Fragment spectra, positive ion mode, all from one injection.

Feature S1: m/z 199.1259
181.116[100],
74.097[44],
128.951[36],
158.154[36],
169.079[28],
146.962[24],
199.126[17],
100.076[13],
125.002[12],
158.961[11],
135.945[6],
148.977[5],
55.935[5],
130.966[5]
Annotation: Losses from the precursor: H2O to 181.116. By mass alone: 74.097 C4H12N+. tR 8.4 min.

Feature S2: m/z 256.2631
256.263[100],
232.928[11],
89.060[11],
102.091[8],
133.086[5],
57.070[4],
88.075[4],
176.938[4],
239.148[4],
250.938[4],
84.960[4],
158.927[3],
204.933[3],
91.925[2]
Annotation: The ion is C16H34NO+. This scan alone may not settle the call. tR 8.5 min.

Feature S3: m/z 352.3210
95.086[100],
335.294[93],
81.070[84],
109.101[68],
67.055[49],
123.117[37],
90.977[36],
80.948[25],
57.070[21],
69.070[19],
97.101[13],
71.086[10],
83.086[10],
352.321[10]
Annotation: C22H42NO2+; most likely C22H38O2 as [M+NH4]+. No structure assigned. Likely class: Fatty Acyls. Estimated probability 0.89. tR 8.5 min.
Peak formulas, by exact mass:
  352.321 precursor
  335.294 C22H39O2+ (NH3 lost)
  123.117 C9H15+
  109.101 C8H13+
  97.101 C7H13+
  95.086 C7H11+
  83.086 C6H11+
  81.070 C6H9+
  71.086 C5H11+
  69.070 C5H9+
  67.055 C5H7+
  57.070 C4H9+

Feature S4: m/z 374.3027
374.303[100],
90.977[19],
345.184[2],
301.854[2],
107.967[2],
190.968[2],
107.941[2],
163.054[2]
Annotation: The ion is C22H41NNaO2+. This ion alone may not settle the call. tR 8.5 min.

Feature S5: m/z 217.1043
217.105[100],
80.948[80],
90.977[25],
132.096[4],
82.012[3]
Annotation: Likely inorganic or metal-containing ion. This scan alone may not settle the call. Estimated probability 0.73. tR 8.5 min.

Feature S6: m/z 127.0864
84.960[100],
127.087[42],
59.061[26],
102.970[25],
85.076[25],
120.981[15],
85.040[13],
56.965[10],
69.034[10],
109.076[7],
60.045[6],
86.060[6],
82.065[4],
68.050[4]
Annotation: C6H11N2O+; most likely C6H10N2O as [M+H]+. No structure assigned. tR 8.5 min.

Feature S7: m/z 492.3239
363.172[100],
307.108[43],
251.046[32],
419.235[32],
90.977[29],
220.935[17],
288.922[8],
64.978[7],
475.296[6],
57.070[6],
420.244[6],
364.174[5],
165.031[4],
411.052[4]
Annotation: [M+NH4]+ of C28H43O4P; a weak lead is bis(2,4-ditert-butylphenyl) hydrogen phosphate, CC(C)(C)c1ccc(OP(=O)(O)Oc2ccc(C(C)(C)C)cc2C(C)(C)C)c(C(C)(C)C)c1 or something close to it. Likely class: Organic phosphoric acids and derivatives. Estimated probability 0.51. tR 8.5 min.
Ranked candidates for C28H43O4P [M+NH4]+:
  bis(2,4-ditert-butylphenyl) hydrogen phosphate, CC(C)(C)c1ccc(OP(=O)(O)Oc2ccc(C(C)(C)C)cc2C(C)(C)C)c(C(C)(C)C)c1 (38%)
  bis(2,6-ditert-butylphenyl) hydrogen phosphate, CC(C)(C)c1cccc(C(C)(C)C)c1OP(=O)(O)Oc1c(C(C)(C)C)cccc1C(C)(C)C (4%)
  bis(3,5-ditert-butylphenyl) hydrogen phosphate, CC(C)(C)c1cc(OP(=O)(O)Oc2cc(C(C)(C)C)cc(C(C)(C)C)c2)cc(C(C)(C)C)c1 (3%)
  other (55%)
Peak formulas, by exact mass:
  475.296 C28H44O4P+ (NH3 lost)
  419.235 C24H36O4P+ (C4H11N lost)
  363.172 C20H28O4P+
  307.108 C16H20O4P+
  251.046 C12H12O4P+
  57.070 C4H9+

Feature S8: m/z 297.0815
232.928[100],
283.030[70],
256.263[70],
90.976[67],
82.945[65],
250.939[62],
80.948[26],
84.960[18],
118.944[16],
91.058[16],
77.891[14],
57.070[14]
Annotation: Likely metal adduct ion. This scan alone may not settle the call. Estimated probability 0.71. tR 8.5 min.

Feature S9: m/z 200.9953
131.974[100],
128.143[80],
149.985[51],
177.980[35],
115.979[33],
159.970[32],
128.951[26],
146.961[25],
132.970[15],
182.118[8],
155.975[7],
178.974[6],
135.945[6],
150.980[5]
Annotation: Likely inorganic or metal-containing ion. Estimated probability 0.80. tR 8.5 min.

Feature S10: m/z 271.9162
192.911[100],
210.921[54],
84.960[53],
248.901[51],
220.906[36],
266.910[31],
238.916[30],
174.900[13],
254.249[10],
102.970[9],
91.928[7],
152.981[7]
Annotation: Likely inorganic or metal-containing ion. Estimated probability 0.80. tR 8.6 min.

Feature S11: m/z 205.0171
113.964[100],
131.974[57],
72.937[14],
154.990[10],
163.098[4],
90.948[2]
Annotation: Likely inorganic or metal-containing ion. Estimated probability 0.80. tR 8.6 min.

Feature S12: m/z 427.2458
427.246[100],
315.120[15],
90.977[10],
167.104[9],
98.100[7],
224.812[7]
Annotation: Best ion formula, uncertain: C24H36NaO5+. Estimated probability 0.84. tR 8.6 min.
Peak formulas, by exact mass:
  427.246 precursor
  315.120 C16H20NaO5+
  167.104 C8H16NaO2+

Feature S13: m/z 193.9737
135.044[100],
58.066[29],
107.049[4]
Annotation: Likely inorganic or metal-containing ion. This scan alone may not settle the call. Estimated probability 0.78. tR 8.7 min.

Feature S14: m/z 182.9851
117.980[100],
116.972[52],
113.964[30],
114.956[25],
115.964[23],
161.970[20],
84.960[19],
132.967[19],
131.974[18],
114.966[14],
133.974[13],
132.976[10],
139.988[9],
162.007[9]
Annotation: Likely inorganic or metal-containing ion. Estimated probability 0.80. tR 8.7 min.

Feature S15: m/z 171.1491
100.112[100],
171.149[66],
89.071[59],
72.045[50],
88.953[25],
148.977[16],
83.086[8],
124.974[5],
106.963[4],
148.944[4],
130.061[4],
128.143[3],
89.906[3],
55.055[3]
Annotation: C9H19N2O+; most likely C9H18N2O as [M+H]+. No structure assigned. Estimated probability 0.87. tR 8.7 min.
Ranked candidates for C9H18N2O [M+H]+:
  3-Cyclohexyl-1,1-dimethylurea, CN(C)C(=O)NC1CCCCC1 (32%)
  1-Cyclohexyl-3-ethylurea, CCNC(=O)NC1CCCCC1 (4%)
  other (64%)
Peak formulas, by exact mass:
  171.149 precursor
  100.112 C6H14N+ (C3H5NO lost)
  89.071 C3H9N2O+ (C6H10 lost)
  83.086 C6H11+ (C3H8N2O lost)
  72.045 C3H6NO+ (C6H13N lost)

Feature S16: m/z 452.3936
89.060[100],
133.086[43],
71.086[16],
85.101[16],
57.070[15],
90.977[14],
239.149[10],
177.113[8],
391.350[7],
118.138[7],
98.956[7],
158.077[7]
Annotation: [M+NH4]+ of C24H50O6; a weak lead is CCCCCCCCCCCCCCOCCOCCOCCOCCOCCO or something close to it. Likely class: Organooxygen compounds. Estimated probability 0.52. tR 8.7 min.
Ranked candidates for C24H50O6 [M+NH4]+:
  CCCCCCCCCCCCCCOCCOCCOCCOCCOCCO (52%)
  other (48%)
Peak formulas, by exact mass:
  239.149 C10H23O6+
  85.101 C6H13+
  71.086 C5H11+
  57.070 C4H9+

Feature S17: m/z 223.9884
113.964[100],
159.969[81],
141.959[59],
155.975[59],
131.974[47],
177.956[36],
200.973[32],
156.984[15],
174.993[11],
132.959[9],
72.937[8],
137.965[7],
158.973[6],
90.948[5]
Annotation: Likely inorganic or metal-containing ion. Estimated probability 0.80. tR 8.7 min.

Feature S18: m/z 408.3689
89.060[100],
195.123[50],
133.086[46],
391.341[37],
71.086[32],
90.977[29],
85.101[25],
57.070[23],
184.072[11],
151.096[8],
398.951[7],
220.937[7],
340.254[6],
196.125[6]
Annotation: [M+NH4]+ of C22H46O5; a weak lead is 2-[2-[2-(2-tetradecoxyethoxy)ethoxy]ethoxy]ethanol, CCCCCCCCCCCCCCOCCOCCOCCOCCO or something close to it. Likely class: Organooxygen compounds. Estimated probability 0.67. tR 8.8 min.
Ranked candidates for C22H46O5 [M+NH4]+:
  2-[2-[2-(2-tetradecoxyethoxy)ethoxy]ethoxy]ethanol, CCCCCCCCCCCCCCOCCOCCOCCOCCO (67%)
  other (33%)
Peak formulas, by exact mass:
  391.341 C22H47O5+ (NH3 lost)
  195.123 C8H19O5+
  151.096 C6H15O4+
  85.101 C6H13+
  71.086 C5H11+
  57.070 C4H9+

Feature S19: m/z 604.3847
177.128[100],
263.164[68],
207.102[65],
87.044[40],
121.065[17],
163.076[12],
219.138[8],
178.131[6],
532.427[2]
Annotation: [M+NH4]+ of C34H50O8, probably Cc1cc(CCC(=O)OCCOCCOCCOC(=O)CCc2cc(C)c(O)c(C(C)(C)C)c2)cc(C(C)(C)C)c1O. Likely class: Benzene and substituted derivatives. Estimated probability 0.85. tR 8.8 min.
Ranked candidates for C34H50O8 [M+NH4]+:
  Cc1cc(CCC(=O)OCCOCCOCCOC(=O)CCc2cc(C)c(O)c(C(C)(C)C)c2)cc(C(C)(C)C)c1O (85%)
  other (15%)
Peak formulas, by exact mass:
  263.164 C16H23O3+ from *CCOC(=O)CCc1cc(C)c(O)c(C(C)(C)C)c1
  219.138 C14H19O2+ from *C(=O)CCc1cc(C)c(O)c(C(C)(C)C)c1
  207.102 C12H15O3+
  177.128 C12H17O+ from *Cc1cc(C)c(O)c(C(C)(C)C)c1
  163.076 C10H11O2+
  121.065 C8H9O+
  87.044 C4H7O2+

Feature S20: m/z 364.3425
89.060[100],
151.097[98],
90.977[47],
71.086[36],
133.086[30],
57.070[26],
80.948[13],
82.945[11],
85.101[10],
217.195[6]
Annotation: C20H46NO4+; most likely C20H42O4 as [M+NH4]+. No structure assigned. Likely class: Organooxygen compounds. Estimated probability 0.77. tR 8.8 min.
Ranked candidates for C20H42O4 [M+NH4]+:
  2-[2-(2-tetradecoxyethoxy)ethoxy]ethanol, CCCCCCCCCCCCCCOCCOCCOCCO (51%)
  2-[2-(2-tetradecan-2-yloxyethoxy)ethoxy]ethanol, CCCCCCCCCCCCC(C)OCCOCCOCCO (5%)
  other (44%)
Peak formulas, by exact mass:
  151.097 C6H15O4+
  85.101 C6H13+
  71.086 C5H11+
  57.070 C4H9+

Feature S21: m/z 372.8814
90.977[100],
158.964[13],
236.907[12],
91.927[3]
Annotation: Likely inorganic or metal-containing ion. Estimated probability 0.80. tR 8.9 min.

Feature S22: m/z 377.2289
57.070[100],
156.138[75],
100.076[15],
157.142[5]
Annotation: By mass alone: 156.138 C9H18NO+, 100.076 C5H10NO+, 57.070 C4H9+. tR 9.0 min.

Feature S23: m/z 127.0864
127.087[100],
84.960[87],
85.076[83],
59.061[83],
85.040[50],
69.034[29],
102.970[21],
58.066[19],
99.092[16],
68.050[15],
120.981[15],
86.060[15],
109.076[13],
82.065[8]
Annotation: C6H11N2O+; most likely C6H10N2O as [M+H]+. No structure assigned. Estimated probability 0.86. tR 9.0 min.
Ranked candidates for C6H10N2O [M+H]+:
  2,4-dimethyl-4,5-dihydro-1H-pyrimidin-6-one, CC1=NC(C)CC(=O)N1 (28%)
  CC=CC(=O)NC(C)=N (in silico) (3%)
  other (69%)
Peak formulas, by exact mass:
  127.087 precursor
  109.076 C6H9N2+ (H2O lost)
  99.092 C5H11N2+ (CO lost)
  86.060 C4H8NO+ (C2H3N lost)
  85.076 C4H9N2+ (C2H2O lost)
  85.040 C3H5N2O+ (C3H6 lost)
  82.065 C5H8N+ (CH3NO lost)
  69.034 C4H5O+ (C2H6N2 lost)
  68.050 C4H6N+ (C2H5NO lost)
  59.061 C2H7N2+ (C4H4O lost)
  58.066 C3H8N+ (C3H3NO lost)

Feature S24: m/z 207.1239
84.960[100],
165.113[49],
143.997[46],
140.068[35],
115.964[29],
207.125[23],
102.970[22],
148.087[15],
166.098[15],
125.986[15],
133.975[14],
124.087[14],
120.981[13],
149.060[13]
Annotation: Best ion formula, uncertain: C10H15N4O+. This ion alone may not settle the call. Some main peaks are unassigned, so the spectrum may be mixed. tR 9.0 min.

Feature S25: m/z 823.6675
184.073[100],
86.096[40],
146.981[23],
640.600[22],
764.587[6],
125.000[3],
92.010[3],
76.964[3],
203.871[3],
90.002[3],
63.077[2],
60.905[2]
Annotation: Best ion formula, uncertain: C46H93N2NaO6P+. Estimated probability 0.58. tR 9.0 min.
Peak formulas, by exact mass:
  640.600 C41H79NNaO2+
  146.981 C2H5NaO4P+
  86.096 C5H12N+

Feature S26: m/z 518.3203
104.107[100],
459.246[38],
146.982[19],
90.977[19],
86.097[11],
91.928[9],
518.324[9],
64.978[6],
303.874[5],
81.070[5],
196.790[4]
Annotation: Probably LPC 16:0, C24H50NO7P, as [M+Na]+. Estimated probability 0.71. tR 9.0 min.
Peak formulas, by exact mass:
  518.324 precursor
  459.246 C21H41NaO7P+ (C3H9N lost)
  146.982 C2H5NaO4P+
  104.107 C5H14NO+
  86.097 C5H12N+
  81.070 C6H9+

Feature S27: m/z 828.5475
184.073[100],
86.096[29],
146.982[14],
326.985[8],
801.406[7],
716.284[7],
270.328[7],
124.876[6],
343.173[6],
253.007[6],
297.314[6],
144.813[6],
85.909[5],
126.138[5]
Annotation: Best ion formula, uncertain: C46H80NNaO8P+. This scan alone may not settle the call. Estimated probability 0.65. tR 9.1 min.
Peak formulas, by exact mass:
  297.314 C20H41O+
  146.982 C2H5NaO4P+
  86.096 C5H12N+

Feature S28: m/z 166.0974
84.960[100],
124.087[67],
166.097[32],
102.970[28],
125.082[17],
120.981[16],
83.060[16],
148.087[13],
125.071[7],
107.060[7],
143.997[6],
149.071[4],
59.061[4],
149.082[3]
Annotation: Best ion formula, uncertain: C8H12N3O+. tR 9.1 min.

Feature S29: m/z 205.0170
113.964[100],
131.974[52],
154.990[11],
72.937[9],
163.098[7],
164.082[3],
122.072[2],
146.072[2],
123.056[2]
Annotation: Likely inorganic or metal-containing ion. Estimated probability 0.80. tR 9.1 min.

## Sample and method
Species: Homo sapiens
Instrument: Q Exactive
Study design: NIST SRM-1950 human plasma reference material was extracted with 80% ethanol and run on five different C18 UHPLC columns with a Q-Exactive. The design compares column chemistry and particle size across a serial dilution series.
This injection: extract: 80% ethanol; dose: dilution factor 5; material: serum (NIST SRM 1950); method: Kinetex 2.6 um C18
Project: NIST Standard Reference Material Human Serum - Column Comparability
